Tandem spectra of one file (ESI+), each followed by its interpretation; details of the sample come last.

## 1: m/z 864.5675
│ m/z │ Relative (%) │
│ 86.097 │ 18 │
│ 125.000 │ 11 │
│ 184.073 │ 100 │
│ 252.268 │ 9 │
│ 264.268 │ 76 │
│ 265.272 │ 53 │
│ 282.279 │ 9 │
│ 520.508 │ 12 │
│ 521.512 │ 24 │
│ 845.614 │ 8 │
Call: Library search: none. Formula: undetermined. Fragments with one fitting formula: 86.097 C5H12N+. tR 7.0 min.

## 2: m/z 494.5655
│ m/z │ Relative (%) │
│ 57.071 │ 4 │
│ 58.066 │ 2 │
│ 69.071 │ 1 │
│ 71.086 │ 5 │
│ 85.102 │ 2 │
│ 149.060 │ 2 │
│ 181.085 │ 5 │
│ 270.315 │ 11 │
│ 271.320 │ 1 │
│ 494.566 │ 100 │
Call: Tentative composition C34H72N+. This scan alone may not settle the call. tR 7.0 min.
Annotated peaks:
  57.071 C4H9+
  58.066 C3H8N+
  69.071 C5H9+
  71.086 C5H11+
  85.102 C6H13+
  270.315 C18H40N+
  494.566 precursor

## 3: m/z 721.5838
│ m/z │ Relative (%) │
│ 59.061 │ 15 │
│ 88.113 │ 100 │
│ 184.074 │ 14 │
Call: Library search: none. Ranked ion formulas (unconfirmed): C39H82N2O7P+ (score 0.31, explains 93%). Fragments with one fitting formula: 88.113 C5H14N+, 59.061 C2H7N2+. tR 7.3 min.

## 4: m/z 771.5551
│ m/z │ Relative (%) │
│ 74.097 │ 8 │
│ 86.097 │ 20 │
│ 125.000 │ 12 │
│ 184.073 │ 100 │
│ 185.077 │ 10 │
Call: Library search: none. Formula: undetermined. Fragments with one fitting formula: 86.097 C5H12N+, 74.097 C4H12N+. tR 7.4 min.

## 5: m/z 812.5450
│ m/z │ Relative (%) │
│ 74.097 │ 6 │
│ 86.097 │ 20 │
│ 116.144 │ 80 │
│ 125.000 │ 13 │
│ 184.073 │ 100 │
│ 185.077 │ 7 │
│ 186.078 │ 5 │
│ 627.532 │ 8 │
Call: Likely the lipid PS 38:4 (C44H78NO10P, [M+H]+). tR 7.4 min.
Annotated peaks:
  74.097 C4H12N+
  86.097 C5H12N+
  116.144 C7H18N+
  125.000 C2H6O4P+

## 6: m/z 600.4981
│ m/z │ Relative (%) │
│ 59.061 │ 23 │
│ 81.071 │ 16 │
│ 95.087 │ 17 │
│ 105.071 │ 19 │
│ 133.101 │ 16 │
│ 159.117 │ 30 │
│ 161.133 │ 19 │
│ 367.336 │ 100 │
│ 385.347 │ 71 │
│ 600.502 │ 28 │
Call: Tentative composition C38H66NO4+. tR 7.8 min.
Annotated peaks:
  81.071 C6H9+
  95.087 C7H11+
  105.071 C8H9+
  133.101 C10H13+
  159.117 C12H15+
  161.133 C12H17+
  367.336 C27H43+
  385.347 C27H45O+
  600.502 precursor

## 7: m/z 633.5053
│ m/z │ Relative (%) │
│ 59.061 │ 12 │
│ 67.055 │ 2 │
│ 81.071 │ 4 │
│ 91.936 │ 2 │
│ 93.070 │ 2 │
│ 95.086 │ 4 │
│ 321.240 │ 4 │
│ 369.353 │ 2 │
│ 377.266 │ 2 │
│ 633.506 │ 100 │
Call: Composition C37H70NaO6+; not identified further. Another ion of the same compound would help confirm this. tR 8.2 min.
Annotated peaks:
  67.055 C5H7+
  81.071 C6H9+
  93.070 C7H9+
  95.086 C7H11+
  321.240 C18H34NaO3+
  377.266 C21H38NaO4+
  633.506 precursor

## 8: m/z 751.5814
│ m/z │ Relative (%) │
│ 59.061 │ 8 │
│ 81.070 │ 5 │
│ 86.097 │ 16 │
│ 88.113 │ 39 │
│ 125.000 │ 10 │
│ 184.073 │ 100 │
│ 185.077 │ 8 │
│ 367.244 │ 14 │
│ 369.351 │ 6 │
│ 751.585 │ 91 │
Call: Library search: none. Formula: undetermined. Fragments with one fitting formula: 88.113 C5H14N+, 86.097 C5H12N+, 81.070 C6H9+, 59.061 C2H7N2+. tR 8.4 min.

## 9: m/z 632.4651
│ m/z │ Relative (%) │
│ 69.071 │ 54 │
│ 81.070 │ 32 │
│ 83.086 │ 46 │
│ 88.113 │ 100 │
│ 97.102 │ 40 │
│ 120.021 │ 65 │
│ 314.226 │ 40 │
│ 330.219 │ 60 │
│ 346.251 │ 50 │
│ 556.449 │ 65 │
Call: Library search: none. Ranked ion formulas (unconfirmed): C34H67NO7P+ (score 0.60, explains 100%). The first would be C34H66NO7P as [M+H]+. Assuming C34H67NO7P+: fragment formulas: 556.449 C32H63NO4P+, 346.251 C18H37NO3P+, 330.219 C17H33NO3P+, 97.102 C7H13+, 88.113 C5H14N+, 83.086 C6H11+, 81.070 C6H9+, 69.071 C5H9+. tR 8.5 min.

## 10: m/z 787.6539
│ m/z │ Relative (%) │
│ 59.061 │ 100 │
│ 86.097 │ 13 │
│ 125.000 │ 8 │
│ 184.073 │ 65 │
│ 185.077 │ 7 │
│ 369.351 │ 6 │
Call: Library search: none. Formula: undetermined. Fragments with one fitting formula: 86.097 C5H12N+, 59.061 C2H7N2+. tR 8.6 min.

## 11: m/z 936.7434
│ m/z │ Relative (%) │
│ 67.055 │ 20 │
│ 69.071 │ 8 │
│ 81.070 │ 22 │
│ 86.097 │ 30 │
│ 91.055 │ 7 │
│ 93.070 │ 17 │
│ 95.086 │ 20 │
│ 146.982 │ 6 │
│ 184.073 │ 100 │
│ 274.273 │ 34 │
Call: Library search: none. Formula: undetermined. Fragments with one fitting formula: 95.086 C7H11+, 93.070 C7H9+, 91.055 C7H7+, 86.097 C5H12N+, 81.070 C6H9+, 69.071 C5H9+, 67.055 C5H7+. tR 9.1 min.

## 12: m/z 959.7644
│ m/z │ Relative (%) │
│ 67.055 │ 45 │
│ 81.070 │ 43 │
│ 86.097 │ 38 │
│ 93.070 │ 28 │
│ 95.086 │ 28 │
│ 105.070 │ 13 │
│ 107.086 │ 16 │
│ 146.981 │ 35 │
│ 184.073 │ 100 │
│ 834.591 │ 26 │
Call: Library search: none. Formula: undetermined. Fragments with one fitting formula: 107.086 C8H11+, 105.070 C8H9+, 95.086 C7H11+, 93.070 C7H9+, 86.097 C5H12N+, 81.070 C6H9+, 67.055 C5H7+. tR 9.5 min.

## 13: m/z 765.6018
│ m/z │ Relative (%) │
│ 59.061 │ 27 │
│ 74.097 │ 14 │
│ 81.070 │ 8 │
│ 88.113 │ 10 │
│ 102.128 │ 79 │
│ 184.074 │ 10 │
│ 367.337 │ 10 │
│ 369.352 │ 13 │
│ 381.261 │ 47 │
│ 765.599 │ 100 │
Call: Tentative composition C47H82NaO6+. Another ion of the same compound would help confirm this. tR 9.9 min.

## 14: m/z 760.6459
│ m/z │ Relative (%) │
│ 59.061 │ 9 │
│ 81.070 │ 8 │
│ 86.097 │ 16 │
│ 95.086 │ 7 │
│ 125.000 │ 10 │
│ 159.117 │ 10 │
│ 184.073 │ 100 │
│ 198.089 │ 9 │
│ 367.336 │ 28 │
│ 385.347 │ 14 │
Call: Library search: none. Formula: undetermined. Fragments with one fitting formula: 159.117 C12H15+, 95.086 C7H11+, 86.097 C5H12N+, 81.070 C6H9+, 59.061 C2H7N2+. tR 9.9 min.

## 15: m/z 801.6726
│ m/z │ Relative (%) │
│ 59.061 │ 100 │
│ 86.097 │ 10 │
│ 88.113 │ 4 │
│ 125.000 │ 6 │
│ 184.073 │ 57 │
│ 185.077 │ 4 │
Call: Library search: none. Formula: undetermined. Fragments with one fitting formula: 86.097 C5H12N+, 59.061 C2H7N2+. tR 10.0 min.

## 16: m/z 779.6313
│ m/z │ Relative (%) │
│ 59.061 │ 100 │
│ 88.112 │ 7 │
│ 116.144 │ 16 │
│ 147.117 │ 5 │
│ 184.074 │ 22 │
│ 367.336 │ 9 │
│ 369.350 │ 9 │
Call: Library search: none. Formula: undetermined. Fragments with one fitting formula: 116.144 C7H18N+, 88.112 C5H14N+, 59.061 C2H7N2+. tR 10.1 min.

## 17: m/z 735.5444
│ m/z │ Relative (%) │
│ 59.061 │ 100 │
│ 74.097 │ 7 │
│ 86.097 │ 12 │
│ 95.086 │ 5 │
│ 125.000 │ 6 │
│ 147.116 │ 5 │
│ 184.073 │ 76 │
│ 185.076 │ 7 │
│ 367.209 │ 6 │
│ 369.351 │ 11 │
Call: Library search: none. Formula: undetermined. Fragments with one fitting formula: 86.097 C5H12N+, 74.097 C4H12N+, 59.061 C2H7N2+. tR 10.4 min.

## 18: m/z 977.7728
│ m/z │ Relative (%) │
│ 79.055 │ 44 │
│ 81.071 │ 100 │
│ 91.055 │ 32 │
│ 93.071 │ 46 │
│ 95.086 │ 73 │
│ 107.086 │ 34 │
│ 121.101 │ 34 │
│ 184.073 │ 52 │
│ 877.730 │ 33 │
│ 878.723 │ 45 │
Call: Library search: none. Formula: undetermined. Fragments with one fitting formula: 121.101 C9H13+, 107.086 C8H11+, 95.086 C7H11+, 93.071 C7H9+, 91.055 C7H7+, 81.071 C6H9+, 79.055 C6H7+. tR 10.4 min.

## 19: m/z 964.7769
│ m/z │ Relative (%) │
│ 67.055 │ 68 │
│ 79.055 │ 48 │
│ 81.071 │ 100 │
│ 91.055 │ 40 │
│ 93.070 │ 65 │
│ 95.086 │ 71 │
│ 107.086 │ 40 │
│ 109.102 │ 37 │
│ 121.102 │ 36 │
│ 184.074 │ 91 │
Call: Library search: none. Formula: undetermined. Fragments with one fitting formula: 121.102 C9H13+, 109.102 C8H13+, 107.086 C8H11+, 95.086 C7H11+, 93.070 C7H9+, 91.055 C7H7+, 81.071 C6H9+, 79.055 C6H7+, 67.055 C5H7+. tR 10.4 min.

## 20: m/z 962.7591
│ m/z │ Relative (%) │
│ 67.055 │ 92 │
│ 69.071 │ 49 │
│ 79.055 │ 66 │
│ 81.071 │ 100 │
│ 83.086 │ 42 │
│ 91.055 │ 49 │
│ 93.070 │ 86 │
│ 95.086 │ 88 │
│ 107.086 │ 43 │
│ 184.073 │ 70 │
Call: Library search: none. Formula: undetermined. Fragments with one fitting formula: 107.086 C8H11+, 95.086 C7H11+, 93.070 C7H9+, 91.055 C7H7+, 83.086 C6H11+, 81.071 C6H9+, 79.055 C6H7+, 69.071 C5H9+, 67.055 C5H7+. tR 10.4 min.

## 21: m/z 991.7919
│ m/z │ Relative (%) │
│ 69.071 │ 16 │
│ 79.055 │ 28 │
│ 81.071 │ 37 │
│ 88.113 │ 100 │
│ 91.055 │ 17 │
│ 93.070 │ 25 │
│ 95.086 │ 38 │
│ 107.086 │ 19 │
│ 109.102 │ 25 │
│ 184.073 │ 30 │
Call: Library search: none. Formula: undetermined. Fragments with one fitting formula: 109.102 C8H13+, 107.086 C8H11+, 95.086 C7H11+, 93.070 C7H9+, 91.055 C7H7+, 88.113 C5H14N+, 81.071 C6H9+, 79.055 C6H7+, 69.071 C5H9+. tR 10.5 min.

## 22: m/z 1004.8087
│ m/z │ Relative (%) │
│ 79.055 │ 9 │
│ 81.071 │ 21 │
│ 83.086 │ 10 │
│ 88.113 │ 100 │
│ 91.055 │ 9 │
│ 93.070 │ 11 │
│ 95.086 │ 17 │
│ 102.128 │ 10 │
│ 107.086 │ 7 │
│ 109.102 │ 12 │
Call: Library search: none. Formula: undetermined. Fragments with one fitting formula: 109.102 C8H13+, 107.086 C8H11+, 102.128 C6H16N+, 95.086 C7H11+, 93.070 C7H9+, 91.055 C7H7+, 88.113 C5H14N+, 83.086 C6H11+, 81.071 C6H9+, 79.055 C6H7+. tR 10.6 min.

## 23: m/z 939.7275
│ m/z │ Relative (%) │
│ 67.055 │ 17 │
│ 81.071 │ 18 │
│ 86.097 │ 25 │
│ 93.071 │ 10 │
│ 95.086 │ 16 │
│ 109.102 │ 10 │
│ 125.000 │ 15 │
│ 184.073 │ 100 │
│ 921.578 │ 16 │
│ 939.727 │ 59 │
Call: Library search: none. Formula: undetermined. Fragments with one fitting formula: 109.102 C8H13+, 95.086 C7H11+, 93.071 C7H9+, 86.097 C5H12N+, 81.071 C6H9+, 67.055 C5H7+. tR 10.7 min.

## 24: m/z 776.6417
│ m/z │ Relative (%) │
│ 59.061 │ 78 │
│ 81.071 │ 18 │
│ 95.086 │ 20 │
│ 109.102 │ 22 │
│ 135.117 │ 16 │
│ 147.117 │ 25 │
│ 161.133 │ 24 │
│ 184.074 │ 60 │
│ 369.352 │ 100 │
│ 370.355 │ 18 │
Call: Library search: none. Formula: undetermined. Fragments with one fitting formula: 147.117 C11H15+, 135.117 C10H15+, 109.102 C8H13+, 95.086 C7H11+, 81.071 C6H9+, 59.061 C2H7N2+. tR 10.8 min.

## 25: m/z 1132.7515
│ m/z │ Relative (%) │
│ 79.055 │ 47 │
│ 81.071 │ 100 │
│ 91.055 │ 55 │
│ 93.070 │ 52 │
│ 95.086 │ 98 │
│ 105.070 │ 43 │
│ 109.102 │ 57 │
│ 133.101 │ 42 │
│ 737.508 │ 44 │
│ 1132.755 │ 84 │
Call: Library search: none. Formula: undetermined. Fragments with one fitting formula: 133.101 C10H13+, 109.102 C8H13+, 105.070 C8H9+, 95.086 C7H11+, 93.070 C7H9+, 91.055 C7H7+, 81.071 C6H9+, 79.055 C6H7+. tR 10.8 min.

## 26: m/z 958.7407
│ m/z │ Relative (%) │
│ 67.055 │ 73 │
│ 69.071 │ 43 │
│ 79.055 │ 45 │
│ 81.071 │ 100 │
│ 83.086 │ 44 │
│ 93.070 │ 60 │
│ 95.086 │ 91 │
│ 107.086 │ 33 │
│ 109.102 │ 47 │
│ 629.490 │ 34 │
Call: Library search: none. Formula: undetermined. Fragments with one fitting formula: 109.102 C8H13+, 107.086 C8H11+, 95.086 C7H11+, 93.070 C7H9+, 83.086 C6H11+, 81.071 C6H9+, 79.055 C6H7+, 69.071 C5H9+, 67.055 C5H7+. tR 10.9 min.

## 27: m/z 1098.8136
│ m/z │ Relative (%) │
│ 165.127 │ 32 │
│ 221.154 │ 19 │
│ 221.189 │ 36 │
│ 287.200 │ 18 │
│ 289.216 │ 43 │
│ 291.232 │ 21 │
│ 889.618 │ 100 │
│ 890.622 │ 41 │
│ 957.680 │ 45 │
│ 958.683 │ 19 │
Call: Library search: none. Formula: undetermined. tR 10.9 min.

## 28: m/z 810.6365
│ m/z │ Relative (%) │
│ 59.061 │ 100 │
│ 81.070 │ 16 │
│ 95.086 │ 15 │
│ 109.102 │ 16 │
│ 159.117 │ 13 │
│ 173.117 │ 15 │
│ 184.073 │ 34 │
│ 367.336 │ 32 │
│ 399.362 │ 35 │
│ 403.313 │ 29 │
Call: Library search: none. Formula: undetermined. Fragments with one fitting formula: 109.102 C8H13+, 95.086 C7H11+, 81.070 C6H9+, 59.061 C2H7N2+. tR 11.3 min.

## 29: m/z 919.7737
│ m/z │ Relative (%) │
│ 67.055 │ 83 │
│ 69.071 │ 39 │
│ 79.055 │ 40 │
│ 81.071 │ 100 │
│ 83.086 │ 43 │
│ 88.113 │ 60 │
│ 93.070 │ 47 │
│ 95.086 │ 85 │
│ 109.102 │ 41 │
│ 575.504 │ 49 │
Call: Tentative composition C56H104NO8+. The selected precursor is its M+1 isotope peak. tR 11.6 min.

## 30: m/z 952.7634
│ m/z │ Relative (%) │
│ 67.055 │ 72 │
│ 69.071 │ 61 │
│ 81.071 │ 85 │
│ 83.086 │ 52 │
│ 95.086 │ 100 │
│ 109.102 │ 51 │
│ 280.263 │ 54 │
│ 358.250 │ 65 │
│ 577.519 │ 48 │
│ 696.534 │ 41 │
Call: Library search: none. Formula: undetermined. Fragments with one fitting formula: 109.102 C8H13+, 95.086 C7H11+, 83.086 C6H11+, 81.071 C6H9+, 69.071 C5H9+, 67.055 C5H7+. tR 11.9 min.

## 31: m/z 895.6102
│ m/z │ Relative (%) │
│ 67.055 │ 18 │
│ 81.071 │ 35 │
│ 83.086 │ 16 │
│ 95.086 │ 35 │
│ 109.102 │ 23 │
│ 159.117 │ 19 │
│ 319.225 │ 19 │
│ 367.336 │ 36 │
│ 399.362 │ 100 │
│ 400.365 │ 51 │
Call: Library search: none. Formula: undetermined. Fragments with one fitting formula: 109.102 C8H13+, 95.086 C7H11+, 83.086 C6H11+, 81.071 C6H9+, 67.055 C5H7+. tR 12.0 min.

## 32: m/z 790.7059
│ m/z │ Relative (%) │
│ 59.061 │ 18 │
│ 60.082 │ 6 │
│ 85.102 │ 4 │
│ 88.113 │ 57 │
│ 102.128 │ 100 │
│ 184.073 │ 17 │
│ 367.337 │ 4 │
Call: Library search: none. Formula: undetermined. Fragments with one fitting formula: 102.128 C6H16N+, 88.113 C5H14N+, 60.082 C3H10N+, 59.061 C2H7N2+. tR 12.1 min.

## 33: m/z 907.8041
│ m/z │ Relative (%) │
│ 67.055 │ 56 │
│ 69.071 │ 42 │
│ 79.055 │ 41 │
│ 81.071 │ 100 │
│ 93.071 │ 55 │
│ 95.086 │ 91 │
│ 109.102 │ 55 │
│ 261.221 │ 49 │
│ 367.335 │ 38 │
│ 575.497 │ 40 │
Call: Tentative composition C55H107N2O7+. Another ion of the same compound would help confirm this. tR 12.4 min.
Annotated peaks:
  67.055 C5H7+
  69.071 C5H9+
  79.055 C6H7+
  81.071 C6H9+
  93.071 C7H9+
  95.086 C7H11+
  109.102 C8H13+
  261.221 C18H29O+
  575.497 C32H67N2O6+

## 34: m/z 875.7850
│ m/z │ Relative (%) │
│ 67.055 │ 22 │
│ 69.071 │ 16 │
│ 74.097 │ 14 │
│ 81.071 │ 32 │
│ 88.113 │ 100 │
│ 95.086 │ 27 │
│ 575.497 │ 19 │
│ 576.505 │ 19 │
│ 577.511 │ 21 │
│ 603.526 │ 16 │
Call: Tentative composition C54H103N2O6+. Another ion of the same compound would help confirm this. tR 12.7 min.
Annotated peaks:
  67.055 C5H7+
  69.071 C5H9+
  74.097 C4H12N+
  81.071 C6H9+
  88.113 C5H14N+
  95.086 C7H11+
  575.497 C32H67N2O6+
  576.505 C36H66NO4+
  577.511 C36H67NO4+•
  603.526 C38H69NO4+•

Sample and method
Organism: Homo sapiens
Material: plasma
Extract: chloroform/methanol (2:1)
Dataset: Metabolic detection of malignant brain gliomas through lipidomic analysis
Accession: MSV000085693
